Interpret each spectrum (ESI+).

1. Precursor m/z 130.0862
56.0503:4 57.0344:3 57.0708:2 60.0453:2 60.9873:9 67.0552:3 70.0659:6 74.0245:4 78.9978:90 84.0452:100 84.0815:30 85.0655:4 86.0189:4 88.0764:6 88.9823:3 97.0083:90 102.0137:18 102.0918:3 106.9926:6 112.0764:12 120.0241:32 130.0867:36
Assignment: Ion formula C6H12NO2+; adduct and structure open. Some main peaks are unassigned, so the spectrum may be mixed. Observed at 0.7 min.

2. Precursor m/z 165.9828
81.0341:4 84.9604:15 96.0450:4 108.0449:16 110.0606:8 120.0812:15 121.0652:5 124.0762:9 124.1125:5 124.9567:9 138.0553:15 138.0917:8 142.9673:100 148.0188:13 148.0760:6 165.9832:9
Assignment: Unknown. Observed at 0.6 min.

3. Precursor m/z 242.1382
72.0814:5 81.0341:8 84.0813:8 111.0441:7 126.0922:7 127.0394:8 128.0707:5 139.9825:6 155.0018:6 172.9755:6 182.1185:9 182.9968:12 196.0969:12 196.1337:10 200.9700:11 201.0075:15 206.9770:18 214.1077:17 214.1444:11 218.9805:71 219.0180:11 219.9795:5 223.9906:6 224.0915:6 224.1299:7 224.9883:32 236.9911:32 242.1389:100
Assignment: Tentative composition C12H20NO4+. This ion alone may not settle the call. Some main peaks are unassigned, so the spectrum may be mixed. Observed at 0.6 min.

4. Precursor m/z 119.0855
73.0293:3 91.0550:100[C7H7+ (loss of C2H4)] 119.0862:42[C9H11+ (precursor)]
Assignment: Ion formula C9H11+; adduct and structure open. This scan alone may not settle the call. Observed at 0.4 min.

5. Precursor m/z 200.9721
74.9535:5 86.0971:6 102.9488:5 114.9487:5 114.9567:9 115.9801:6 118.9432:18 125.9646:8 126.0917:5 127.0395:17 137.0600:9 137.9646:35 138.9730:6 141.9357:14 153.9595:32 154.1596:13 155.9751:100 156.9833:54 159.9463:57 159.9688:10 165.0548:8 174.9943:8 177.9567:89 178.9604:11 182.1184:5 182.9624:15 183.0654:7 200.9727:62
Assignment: Likely inorganic or metal-containing ion. Observed at 0.6 min.

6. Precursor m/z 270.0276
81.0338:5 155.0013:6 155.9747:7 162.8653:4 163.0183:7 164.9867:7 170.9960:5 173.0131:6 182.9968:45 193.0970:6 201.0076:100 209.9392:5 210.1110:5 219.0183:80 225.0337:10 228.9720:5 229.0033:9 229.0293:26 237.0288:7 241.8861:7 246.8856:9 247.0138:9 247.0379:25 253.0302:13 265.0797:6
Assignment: Probably not a sample metabolite as such: iron adduct ion, FeC7H15N2O4Na+. Observed at 0.6 min.

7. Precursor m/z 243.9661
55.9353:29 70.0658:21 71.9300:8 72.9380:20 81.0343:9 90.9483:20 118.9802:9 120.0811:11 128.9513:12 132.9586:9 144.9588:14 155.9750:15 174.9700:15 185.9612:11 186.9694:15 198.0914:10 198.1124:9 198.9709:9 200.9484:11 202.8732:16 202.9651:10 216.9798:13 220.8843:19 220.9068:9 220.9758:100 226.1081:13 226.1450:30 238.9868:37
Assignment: Likely inorganic or metal-containing ion. Observed at 0.6 min.

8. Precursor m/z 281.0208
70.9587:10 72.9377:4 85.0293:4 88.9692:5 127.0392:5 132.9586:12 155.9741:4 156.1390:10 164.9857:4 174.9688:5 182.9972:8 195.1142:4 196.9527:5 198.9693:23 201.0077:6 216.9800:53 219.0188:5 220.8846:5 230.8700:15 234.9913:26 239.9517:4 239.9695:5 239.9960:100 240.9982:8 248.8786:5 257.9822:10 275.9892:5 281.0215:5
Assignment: Probably not a sample metabolite as such: iron adduct ion, FeC10H13N2O4+. Observed at 0.6 min.

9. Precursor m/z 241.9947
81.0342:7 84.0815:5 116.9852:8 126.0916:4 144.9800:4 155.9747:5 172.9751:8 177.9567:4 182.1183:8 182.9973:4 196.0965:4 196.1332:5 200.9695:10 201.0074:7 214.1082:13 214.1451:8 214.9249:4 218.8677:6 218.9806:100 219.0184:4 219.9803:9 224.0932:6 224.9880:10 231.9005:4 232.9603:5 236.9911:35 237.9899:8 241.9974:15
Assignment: No confident match or formula. Observed at 0.6 min.

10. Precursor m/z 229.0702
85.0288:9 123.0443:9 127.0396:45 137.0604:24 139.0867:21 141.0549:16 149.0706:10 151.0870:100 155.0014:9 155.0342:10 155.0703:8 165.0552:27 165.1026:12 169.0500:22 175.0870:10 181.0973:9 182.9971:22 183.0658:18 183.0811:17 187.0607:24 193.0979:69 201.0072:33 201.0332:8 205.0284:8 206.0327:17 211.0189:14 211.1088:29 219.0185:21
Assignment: Tentative composition C10H13O6+. Some main peaks are unassigned, so the spectrum may be mixed. Observed at 0.6 min.

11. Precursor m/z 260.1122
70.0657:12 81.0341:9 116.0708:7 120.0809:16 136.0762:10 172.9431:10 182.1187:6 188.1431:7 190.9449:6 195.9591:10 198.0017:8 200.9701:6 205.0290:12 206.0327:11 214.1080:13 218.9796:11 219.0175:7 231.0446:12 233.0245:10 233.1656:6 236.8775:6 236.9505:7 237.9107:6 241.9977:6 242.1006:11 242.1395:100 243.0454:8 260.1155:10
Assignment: Precursor loses CH2O2 to 214.1080. Low-mass fragments fit 136.0762 C8H10NO+, 120.0809 C8H10N+, 116.0708 C5H10NO2+, 81.0341 C5H5O+, 70.0657 C4H8N+. Often a marker: 120.0809 (phenylalanine immonium); isomers are possible. Observed at 0.6 min.

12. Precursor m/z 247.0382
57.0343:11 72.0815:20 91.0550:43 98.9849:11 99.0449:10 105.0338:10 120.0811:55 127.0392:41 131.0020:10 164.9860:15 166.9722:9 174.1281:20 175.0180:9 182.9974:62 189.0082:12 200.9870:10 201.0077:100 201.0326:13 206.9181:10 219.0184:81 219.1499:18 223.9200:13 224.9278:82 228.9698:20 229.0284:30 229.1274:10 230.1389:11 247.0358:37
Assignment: Precursor loses H2O to 229.0284. Low-mass fragments fit 127.0392 C6H7O3+, 99.0449 C5H7O2+, 91.0550 C7H7+, 72.0815 C4H10N+, 57.0343 C3H5O+. Often a marker: 91.0550 (benzyl or tropylium); isomers are possible. Observed at 0.7 min.

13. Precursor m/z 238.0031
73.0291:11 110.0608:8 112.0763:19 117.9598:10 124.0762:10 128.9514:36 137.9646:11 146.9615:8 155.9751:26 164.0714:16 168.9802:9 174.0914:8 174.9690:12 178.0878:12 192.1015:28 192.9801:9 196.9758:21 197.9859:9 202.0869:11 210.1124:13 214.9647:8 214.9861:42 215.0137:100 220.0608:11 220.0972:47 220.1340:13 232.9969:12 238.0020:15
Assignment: Low-mass fragments fit 73.0291 C3H5O2+. Observed at 0.6 min.

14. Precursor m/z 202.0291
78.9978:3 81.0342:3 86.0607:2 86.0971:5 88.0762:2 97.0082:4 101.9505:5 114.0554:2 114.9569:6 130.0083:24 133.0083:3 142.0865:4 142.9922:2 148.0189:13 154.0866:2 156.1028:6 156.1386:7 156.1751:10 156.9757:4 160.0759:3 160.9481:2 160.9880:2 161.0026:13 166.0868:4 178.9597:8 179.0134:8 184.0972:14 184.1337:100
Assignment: Unknown. Observed at 0.7 min.

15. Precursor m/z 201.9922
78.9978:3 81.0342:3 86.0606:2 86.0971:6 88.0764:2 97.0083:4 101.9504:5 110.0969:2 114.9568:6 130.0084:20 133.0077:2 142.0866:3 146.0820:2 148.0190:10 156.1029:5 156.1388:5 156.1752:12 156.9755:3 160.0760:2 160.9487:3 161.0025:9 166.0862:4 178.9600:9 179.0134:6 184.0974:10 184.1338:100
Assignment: Unknown. Observed at 0.6 min.

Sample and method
Source given for the study: cereal vinegar sediment (food)
Acquired on: Q Exactive HF-X
This injection: method: positive mode, HSS T3, Q Exactive HF-X; extract: 80% methanol; material: cereal vinegar sediment
Title: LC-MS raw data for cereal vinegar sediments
Keywords: cereal vinegar sediment, LC-MS
